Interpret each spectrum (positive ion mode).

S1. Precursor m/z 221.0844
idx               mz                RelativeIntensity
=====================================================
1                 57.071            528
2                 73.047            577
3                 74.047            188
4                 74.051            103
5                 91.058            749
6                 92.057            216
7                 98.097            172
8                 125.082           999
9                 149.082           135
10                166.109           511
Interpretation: Likely metal adduct ion. A better scan would help confirm this. RT 934 s.

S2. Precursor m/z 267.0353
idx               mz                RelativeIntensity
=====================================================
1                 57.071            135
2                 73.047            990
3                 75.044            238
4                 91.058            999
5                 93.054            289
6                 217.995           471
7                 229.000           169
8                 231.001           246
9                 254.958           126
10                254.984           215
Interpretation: Likely metal adduct ion. RT 934 s.

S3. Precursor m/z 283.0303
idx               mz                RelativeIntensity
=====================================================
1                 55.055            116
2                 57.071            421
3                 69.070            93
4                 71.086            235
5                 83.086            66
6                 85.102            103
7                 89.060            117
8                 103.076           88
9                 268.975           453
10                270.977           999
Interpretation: Likely inorganic or metal-containing ion. A better scan would help confirm this. RT 935 s.

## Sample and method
Mass spectrometer: Q Exactive HF
Preparation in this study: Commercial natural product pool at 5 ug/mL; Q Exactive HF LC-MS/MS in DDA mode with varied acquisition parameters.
This injection: material: commercial natural products pool; dose: 5 ug/mL; method: DDA, isotope exclusion off
Data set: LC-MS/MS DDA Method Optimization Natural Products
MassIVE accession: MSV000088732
